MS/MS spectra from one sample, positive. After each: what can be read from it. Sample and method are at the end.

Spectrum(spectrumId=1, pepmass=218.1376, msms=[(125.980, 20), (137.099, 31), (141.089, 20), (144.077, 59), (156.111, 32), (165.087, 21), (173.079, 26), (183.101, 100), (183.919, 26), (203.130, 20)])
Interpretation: The ion is C10H20NO4+. A better scan would help confirm this. Much of the strong signal is not assigned to this ion. Eluted at 123 s.

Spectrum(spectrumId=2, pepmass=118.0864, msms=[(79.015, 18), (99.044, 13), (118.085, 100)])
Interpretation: Tentative composition C5H12NO2+. A better scan would help confirm this. Eluted at 115 s.

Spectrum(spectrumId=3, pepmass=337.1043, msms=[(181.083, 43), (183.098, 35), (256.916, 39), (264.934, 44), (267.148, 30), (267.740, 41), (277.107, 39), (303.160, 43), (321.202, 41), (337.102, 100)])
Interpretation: The ion is C18H18NaO5+. Another ion of the same compound would help confirm this. Much of the strong signal is not assigned to this ion. Eluted at 110 s.

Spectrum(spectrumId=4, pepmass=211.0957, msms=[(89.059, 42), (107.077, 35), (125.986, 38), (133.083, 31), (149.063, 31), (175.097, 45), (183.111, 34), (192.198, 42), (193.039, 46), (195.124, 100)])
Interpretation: The ion is C11H15O4+. A better scan would help confirm this. Much of the strong signal is not assigned to this ion. Eluted at 77 s.

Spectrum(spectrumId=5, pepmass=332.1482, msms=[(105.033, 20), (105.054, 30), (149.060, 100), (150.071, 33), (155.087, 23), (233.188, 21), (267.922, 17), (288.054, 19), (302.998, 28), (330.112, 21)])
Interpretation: Tentative composition C18H22NO5+. A better scan would help confirm this. Eluted at 96 s.

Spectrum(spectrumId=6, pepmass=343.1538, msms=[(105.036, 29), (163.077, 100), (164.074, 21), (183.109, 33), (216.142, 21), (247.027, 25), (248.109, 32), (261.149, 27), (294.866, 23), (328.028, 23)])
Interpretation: Tentative composition C20H23O5+. Much of the strong signal is not assigned to this ion. Eluted at 104 s.

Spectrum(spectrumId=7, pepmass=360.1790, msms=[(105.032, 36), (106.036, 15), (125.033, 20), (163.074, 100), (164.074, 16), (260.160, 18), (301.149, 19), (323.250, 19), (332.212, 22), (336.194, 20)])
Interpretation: Tentative composition C20H26NO5+. A better scan would help confirm this. Eluted at 97 s.
Peaks:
105.032 C7H5O+
163.074 C10H11O2+ (C10H15NO3 lost)

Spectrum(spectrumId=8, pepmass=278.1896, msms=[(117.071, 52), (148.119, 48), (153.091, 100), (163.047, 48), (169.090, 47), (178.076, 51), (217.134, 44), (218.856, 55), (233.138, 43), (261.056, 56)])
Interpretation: Tentative composition C20H24N+. A better scan would help confirm this. Much of the strong signal is not assigned to this ion. Eluted at 127 s.

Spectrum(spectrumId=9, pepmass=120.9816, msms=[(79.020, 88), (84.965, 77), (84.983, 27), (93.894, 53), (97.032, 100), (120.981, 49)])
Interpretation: Reads as inorganic or metal-containing ion. A better scan would help confirm this. Eluted at 97 s.

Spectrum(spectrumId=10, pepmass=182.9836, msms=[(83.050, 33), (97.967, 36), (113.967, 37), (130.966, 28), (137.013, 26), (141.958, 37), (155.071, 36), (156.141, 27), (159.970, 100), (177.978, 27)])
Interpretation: Reads as inorganic or metal-containing ion. A better scan would help confirm this. Eluted at 87 s.

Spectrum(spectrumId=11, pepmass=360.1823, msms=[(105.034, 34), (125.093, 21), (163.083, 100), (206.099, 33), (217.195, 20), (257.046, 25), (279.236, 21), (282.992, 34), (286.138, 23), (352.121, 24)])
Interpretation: Tentative composition C20H26NO5+. A better scan would help confirm this. Much of the strong signal is not assigned to this ion. Eluted at 76 s.

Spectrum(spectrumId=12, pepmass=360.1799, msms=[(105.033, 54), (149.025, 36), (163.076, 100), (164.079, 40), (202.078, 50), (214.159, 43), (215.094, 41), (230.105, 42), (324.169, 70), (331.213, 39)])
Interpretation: Tentative composition C20H26NO5+. A better scan would help confirm this. Much of the strong signal is not assigned to this ion. Eluted at 54 s.

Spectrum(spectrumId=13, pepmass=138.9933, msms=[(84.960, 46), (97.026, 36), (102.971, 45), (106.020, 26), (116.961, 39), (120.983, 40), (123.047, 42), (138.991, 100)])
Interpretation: Reads as inorganic or metal-containing ion. A better scan would help confirm this. Eluted at 77 s.

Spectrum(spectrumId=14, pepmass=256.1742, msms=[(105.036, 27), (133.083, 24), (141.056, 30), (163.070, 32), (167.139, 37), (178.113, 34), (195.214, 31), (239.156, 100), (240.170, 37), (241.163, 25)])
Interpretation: The ion is C10H26NO6+. A better scan would help confirm this. Much of the strong signal is not assigned to this ion. Eluted at 115 s.

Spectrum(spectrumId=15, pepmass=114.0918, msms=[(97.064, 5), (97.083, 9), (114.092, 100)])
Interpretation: The ion is C6H12NO+. A better scan would help confirm this. Eluted at 88 s.

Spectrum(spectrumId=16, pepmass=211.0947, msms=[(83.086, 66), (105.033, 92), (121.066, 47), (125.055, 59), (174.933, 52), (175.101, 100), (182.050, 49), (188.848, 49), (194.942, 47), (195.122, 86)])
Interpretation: The ion is C11H15O4+. A better scan would help confirm this. Much of the strong signal is not assigned to this ion. Eluted at 98 s.

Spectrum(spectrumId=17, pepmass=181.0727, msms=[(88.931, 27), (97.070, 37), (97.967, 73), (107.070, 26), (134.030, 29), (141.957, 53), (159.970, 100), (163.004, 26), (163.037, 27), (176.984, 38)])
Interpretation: Reads as inorganic or metal-containing ion. A better scan would help confirm this. Eluted at 77 s.

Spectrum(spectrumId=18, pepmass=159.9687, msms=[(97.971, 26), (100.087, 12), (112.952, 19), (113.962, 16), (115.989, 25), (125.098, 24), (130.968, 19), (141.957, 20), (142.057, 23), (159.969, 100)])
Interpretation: Tentative composition C4H2NO4S+. A better scan would help confirm this. Eluted at 56 s.

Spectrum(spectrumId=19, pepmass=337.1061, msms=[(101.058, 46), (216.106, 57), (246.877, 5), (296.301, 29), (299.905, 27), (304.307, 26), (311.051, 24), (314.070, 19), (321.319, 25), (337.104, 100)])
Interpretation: Tentative composition C18H18NaO5+. Another ion of the same compound would help confirm this. Much of the strong signal is not assigned to this ion. Eluted at 80 s.

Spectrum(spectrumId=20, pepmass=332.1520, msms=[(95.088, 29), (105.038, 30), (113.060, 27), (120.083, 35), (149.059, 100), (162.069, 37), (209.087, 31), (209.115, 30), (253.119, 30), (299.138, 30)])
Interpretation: Likely formula C18H21NO5 ([M+H]+, ion C18H22NO5+). A better scan would help confirm this. Eluted at 126 s.
Peaks:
113.060 C6H9O2+
149.059 C9H9O2+ (C9H13NO3 lost)
209.115 C12H17O3+ (C6H5NO2 lost)

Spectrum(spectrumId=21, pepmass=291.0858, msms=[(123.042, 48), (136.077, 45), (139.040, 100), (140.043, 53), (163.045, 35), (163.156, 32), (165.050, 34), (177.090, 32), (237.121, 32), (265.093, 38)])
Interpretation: Likely formula C15H14O6 ([M+H]+, ion C15H15O6+). Much of the strong signal is not assigned to this ion. Eluted at 124 s.

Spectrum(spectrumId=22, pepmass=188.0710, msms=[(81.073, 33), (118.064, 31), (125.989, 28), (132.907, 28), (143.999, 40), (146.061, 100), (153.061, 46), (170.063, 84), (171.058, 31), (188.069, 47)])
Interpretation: The ion is C11H10NO2+. Eluted at 92 s.

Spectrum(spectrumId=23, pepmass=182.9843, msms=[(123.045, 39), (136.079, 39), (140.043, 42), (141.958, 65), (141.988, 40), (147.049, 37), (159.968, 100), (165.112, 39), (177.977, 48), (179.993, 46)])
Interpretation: Reads as inorganic or metal-containing ion. A better scan would help confirm this. Eluted at 56 s.

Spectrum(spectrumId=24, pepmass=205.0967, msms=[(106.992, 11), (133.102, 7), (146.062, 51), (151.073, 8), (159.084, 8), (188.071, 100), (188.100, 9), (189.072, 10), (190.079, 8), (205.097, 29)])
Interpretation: Likely Tryptophan, NC(Cc1c[nH]c2ccccc12)C(=O)O (C11H12N2O2, [M+H]+). Class: Indoles and derivatives. A better scan would help confirm this. Eluted at 68 s.
Peaks:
133.102 C10H13+ (CN2O2 lost)
188.071 C11H10NO2+ (NH3 lost)
205.097 precursor
Structure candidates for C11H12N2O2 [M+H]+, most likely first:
Tryptophan, NC(Cc1c[nH]c2ccccc12)C(=O)O 0.87
something else 0.13

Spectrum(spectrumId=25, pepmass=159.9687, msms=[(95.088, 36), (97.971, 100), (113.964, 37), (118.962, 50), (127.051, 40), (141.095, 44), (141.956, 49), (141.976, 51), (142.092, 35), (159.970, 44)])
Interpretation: Tentative composition C4H2NO4S+. A better scan would help confirm this. Eluted at 91 s.

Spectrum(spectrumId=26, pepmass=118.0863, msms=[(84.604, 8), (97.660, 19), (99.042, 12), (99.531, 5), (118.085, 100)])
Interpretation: Tentative composition C5H12NO2+. A better scan would help confirm this. Eluted at 56 s.

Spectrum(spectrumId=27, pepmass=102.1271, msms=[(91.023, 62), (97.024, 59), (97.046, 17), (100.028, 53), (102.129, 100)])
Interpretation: Tentative composition C6H16N+. A better scan would help confirm this. Much of the strong signal is not assigned to this ion. Eluted at 61 s.

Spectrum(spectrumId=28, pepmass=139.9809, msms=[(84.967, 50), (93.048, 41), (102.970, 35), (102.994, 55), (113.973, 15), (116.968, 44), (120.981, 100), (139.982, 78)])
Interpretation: Reads as inorganic or metal-containing ion. A better scan would help confirm this. Eluted at 67 s.

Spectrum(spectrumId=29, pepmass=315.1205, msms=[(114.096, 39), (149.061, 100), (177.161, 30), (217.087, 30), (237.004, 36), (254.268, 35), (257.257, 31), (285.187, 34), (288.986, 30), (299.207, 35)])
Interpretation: Tentative composition C18H19O5+. A better scan would help confirm this. Much of the strong signal is not assigned to this ion. Eluted at 83 s.

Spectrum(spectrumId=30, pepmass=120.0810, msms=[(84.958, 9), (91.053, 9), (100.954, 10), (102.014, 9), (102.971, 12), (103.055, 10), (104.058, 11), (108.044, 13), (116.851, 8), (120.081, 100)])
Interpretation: Tentative composition C8H10N+. Eluted at 47 s.

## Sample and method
Organism or sample type: Homo sapiens
Acquired on: maXis
Run details: time: week 8; treatment: personal products resumed; method: C18 positive ESI, maXis Q-TOF; material: skin swab, Foot; clinical group: healthy
Project: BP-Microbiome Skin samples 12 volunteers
